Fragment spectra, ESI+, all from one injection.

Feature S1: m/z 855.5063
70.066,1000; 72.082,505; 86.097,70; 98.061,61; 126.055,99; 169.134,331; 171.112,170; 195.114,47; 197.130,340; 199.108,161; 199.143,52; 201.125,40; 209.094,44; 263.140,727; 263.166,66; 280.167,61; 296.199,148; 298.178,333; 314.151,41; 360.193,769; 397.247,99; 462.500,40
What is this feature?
Small ions: 169.134 C9H17N2O+, 126.055 C6H8NO2+, 98.061 C5H8NO+, 86.097 C5H12N+. No formula scored well. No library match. RT 6.0 min.

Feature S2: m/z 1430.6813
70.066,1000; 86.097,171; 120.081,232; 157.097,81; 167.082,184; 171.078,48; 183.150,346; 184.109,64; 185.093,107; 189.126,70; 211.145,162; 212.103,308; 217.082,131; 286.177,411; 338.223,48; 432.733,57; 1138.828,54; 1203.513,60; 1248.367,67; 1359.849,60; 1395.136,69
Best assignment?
Small ions: 167.082 C8H11N2O2+, 120.081 C8H10N+, 86.097 C5H12N+. No formula scored well. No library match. RT 6.0 min.

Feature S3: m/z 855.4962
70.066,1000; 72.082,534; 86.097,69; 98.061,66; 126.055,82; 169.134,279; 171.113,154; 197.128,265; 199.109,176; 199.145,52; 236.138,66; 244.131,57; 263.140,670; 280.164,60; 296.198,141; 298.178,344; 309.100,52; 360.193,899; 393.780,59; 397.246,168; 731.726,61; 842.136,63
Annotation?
Tentatively CC(C)C(NC(=O)C(NC(=O)C1CCCN1C(=O)C(N)C(C)O)C(C)C)C(=O)NC(C(=O)N1CCCC1C(=O)N1CCCC1C(=O)NC(Cc1ccccc1)C(=O)O)C(C)C or a related isomer (C43H66N8O10, [M+H]+). Class: Polypeptides. Estimated probability 0.50. RT 6.0 min.
Peak formulas, by exact mass: 70.066 = C4H8N+; 72.082 = C4H10N+; 86.097 = C5H12N+; 98.061 = C5H8NO+; 126.055 = C6H8NO2+; 169.134 = C9H17N2O+; 171.113 = C8H15N2O2+; 197.128 = C10H17N2O2+; 199.109 = C9H15N2O3+; 199.145 = C10H19N2O2+; 244.131 = C11H14N7+; 263.140 = C14H19N2O3+; 296.198 = C15H26N3O3+; 309.100 = C16H13N4O3+; 360.193 = C19H26N3O4+
Structure candidates for C43H66N8O10 [M+H]+, most likely first: CC(C)C(NC(=O)C(NC(=O)C1CCCN1C(=O)C(N)C(C)O)C(C)C)C(=O)NC(C(=O)N1CCCC1C(=O)N1CCCC1C(=O)NC(Cc1ccccc1)C(=O)O)C(C)C, p=0.50; none of these, p=0.50

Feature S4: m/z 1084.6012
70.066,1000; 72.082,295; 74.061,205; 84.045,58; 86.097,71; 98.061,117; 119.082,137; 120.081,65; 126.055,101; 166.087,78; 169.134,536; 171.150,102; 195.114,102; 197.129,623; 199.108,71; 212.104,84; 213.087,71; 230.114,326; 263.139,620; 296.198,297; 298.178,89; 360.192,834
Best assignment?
Small ions: 171.150 C9H19N2O+, 169.134 C9H17N2O+, 126.055 C6H8NO2+, 119.082 C4H11N2O2+, 98.061 C5H8NO+, 86.097 C5H12N+, 84.045 C4H6NO+. No formula scored well. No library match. RT 6.0 min.

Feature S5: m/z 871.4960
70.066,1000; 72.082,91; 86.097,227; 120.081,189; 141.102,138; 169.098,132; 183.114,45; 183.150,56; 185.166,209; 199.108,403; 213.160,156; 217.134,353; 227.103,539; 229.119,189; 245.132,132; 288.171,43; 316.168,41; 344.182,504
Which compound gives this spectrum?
Best ion formula, uncertain: C43H67N8O11+. Estimated probability 0.89. RT 6.1 min.
Peak formulas, by exact mass: 70.066 = C4H8N+; 72.082 = C4H10N+; 86.097 = C5H12N+; 120.081 = C8H10N+; 141.102 = C7H13N2O+; 169.098 = C8H13N2O2+; 183.114 = C9H15N2O2+; 183.150 = C10H19N2O+; 185.166 = C10H21N2O+; 199.108 = C9H15N2O3+; 213.160 = C11H21N2O2+; 217.134 = C13H17N2O+; 227.103 = C10H15N2O4+; 229.119 = C10H17N2O4+; 316.168 = C17H22N3O3+; 344.182 = C15H26N3O6+

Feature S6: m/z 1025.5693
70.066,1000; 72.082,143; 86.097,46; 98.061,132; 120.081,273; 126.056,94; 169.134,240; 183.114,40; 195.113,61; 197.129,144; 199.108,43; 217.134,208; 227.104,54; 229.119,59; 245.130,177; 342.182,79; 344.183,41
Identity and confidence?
Best ion formula, uncertain: C50H77N10O13+. Estimated probability 0.75. RT 6.1 min.
Peak formulas, by exact mass: 70.066 = C4H8N+; 72.082 = C4H10N+; 86.097 = C5H12N+; 98.061 = C5H8NO+; 120.081 = C8H10N+; 126.056 = C6H8NO2+; 169.134 = C9H17N2O+; 183.114 = C9H15N2O2+; 195.113 = C10H15N2O2+; 197.129 = C10H17N2O2+; 199.108 = C9H15N2O3+; 217.134 = C13H17N2O+; 227.104 = C10H15N2O4+; 229.119 = C10H17N2O4+; 245.130 = C14H17N2O2+; 342.182 = C19H24N3O3+; 344.183 = C15H26N3O6+

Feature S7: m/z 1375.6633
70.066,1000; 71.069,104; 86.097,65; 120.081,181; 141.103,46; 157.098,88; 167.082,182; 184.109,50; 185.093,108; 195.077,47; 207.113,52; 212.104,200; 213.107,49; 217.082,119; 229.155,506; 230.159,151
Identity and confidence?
Small ions: 167.082 C8H11N2O2+, 157.098 C7H13N2O2+, 120.081 C8H10N+, 86.097 C5H12N+. No formula scored well. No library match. RT 6.1 min.

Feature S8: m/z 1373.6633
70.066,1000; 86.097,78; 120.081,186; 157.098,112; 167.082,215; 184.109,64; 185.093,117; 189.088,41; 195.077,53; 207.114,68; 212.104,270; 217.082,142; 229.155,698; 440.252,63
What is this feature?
Small ions: 167.082 C8H11N2O2+, 157.098 C7H13N2O2+, 120.081 C8H10N+, 86.097 C5H12N+. No formula scored well. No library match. RT 6.1 min.

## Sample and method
Organism: Bifidobacterium longum
Mass spectrometer: Q Exactive
Method: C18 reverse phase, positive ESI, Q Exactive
Time: 18 h
Extract: methanol-water 4:1
Strain: ATCC 15697
Treatment: chemical mixture added
Study: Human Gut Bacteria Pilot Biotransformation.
